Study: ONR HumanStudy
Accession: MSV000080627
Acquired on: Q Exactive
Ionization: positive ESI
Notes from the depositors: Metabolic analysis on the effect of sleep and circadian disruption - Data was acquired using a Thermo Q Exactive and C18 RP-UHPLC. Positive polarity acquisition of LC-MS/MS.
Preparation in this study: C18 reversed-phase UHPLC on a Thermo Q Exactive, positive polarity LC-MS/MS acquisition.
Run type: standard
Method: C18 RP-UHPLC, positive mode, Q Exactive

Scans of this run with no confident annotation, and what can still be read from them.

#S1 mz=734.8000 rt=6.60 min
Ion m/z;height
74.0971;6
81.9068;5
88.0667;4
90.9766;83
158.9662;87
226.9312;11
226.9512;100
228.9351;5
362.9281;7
Probably not a sample metabolite as such: salt cluster ion, C8H4O10Cl2F12Na6K+.

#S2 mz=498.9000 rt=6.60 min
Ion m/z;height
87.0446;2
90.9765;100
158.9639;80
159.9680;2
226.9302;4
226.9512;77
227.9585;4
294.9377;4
Probably not a sample metabolite as such: salt cluster ion, C7H3O10F6Na6+.

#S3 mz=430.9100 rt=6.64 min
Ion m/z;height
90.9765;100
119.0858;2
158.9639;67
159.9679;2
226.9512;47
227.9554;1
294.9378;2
Likely inorganic or metal-containing ion.

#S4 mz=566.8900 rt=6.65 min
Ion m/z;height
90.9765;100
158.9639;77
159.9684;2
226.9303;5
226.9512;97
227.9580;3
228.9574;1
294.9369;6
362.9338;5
Likely inorganic or metal-containing ion.

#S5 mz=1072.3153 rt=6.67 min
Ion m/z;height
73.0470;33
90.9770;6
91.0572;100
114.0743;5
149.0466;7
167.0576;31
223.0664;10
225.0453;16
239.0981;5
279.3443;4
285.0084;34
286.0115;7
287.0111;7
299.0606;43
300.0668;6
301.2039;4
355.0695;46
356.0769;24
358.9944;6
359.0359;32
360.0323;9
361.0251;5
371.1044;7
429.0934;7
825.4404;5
Likely siloxane background ion.

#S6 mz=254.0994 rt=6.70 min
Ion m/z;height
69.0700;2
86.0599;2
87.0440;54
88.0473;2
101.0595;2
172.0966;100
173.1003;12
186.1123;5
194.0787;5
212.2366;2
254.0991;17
[M+Na]+ of C10H17NO5; best candidate, uncertain: 2-[acetyl(2-acetyloxyethyl)amino]ethyl acetate, CC(=O)OCCN(CCOC(C)=O)C(C)=O. Class: Carboxylic acids and derivatives.
Possible structures for C10H17NO5 [M+Na]+ (probability): 2-[acetyl(2-acetyloxyethyl)amino]ethyl acetate, CC(=O)OCCN(CCOC(C)=O)C(C)=O (0.65) | not listed (0.35)
Assigned peaks: m/z 254.0991 C10H17NNaO5+ (precursor) | m/z 194.0787 C8H13NNaO3+ | m/z 186.1123 C9H16NO3+ | m/z 172.0966 C8H14NO3+ | m/z 87.0440 C4H7O2+

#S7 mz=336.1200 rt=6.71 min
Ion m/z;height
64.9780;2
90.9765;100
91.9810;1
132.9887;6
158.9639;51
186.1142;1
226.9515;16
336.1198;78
Ion formula probably C18H19NNaO4+. This ion alone may not settle the call. Some main peaks are unassigned, so the spectrum may be mixed.

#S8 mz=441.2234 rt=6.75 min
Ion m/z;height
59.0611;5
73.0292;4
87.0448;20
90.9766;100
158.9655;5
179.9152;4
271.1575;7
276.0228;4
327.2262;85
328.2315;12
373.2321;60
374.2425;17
Unknown.

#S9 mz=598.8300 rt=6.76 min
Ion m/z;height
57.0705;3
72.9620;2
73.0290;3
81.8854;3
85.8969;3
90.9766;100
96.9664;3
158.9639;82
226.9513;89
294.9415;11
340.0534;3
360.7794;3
Likely inorganic or metal-containing ion.

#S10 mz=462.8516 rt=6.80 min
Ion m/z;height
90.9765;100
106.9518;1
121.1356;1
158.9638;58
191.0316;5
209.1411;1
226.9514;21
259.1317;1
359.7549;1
Probably not a sample metabolite as such: salt cluster ion, C4H8O10Cl2Na6K+.

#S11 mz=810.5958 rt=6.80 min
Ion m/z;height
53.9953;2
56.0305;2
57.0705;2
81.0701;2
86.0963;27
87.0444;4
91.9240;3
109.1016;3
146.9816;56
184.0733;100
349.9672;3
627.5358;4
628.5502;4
C46H85NO8P+; most likely C46H84NO8P as [M+H]+. No structure assigned. This scan alone may not settle the call.
Assigned peaks: m/z 184.0733 C5H15NO4P+ | m/z 87.0444 C4H7O2+ | m/z 86.0963 C5H12N+

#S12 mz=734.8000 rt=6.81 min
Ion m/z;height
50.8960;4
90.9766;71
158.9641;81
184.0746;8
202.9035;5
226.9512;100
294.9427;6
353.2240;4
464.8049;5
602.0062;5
Probably not a sample metabolite as such: salt cluster ion, C8H4O10Cl2F12Na6K+.

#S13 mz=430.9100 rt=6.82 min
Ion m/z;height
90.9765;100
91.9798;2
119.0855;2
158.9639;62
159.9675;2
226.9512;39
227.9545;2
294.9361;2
Likely inorganic or metal-containing ion.

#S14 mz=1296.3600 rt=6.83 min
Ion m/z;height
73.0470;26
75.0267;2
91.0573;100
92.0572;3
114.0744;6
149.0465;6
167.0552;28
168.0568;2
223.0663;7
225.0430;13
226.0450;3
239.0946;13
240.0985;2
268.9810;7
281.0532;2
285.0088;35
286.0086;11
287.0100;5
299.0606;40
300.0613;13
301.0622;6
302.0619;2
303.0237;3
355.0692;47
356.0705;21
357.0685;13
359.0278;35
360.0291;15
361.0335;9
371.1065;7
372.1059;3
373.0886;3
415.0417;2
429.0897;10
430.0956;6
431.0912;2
Likely siloxane background ion.

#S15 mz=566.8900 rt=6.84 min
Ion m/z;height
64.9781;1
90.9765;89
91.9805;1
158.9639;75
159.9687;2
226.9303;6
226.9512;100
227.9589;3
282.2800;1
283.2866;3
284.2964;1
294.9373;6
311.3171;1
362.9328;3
Likely inorganic or metal-containing ion.

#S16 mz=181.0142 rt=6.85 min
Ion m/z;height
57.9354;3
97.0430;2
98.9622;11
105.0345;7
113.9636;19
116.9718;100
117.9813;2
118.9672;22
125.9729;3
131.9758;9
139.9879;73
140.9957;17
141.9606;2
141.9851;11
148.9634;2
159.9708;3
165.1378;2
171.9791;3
Likely inorganic or metal-containing ion.
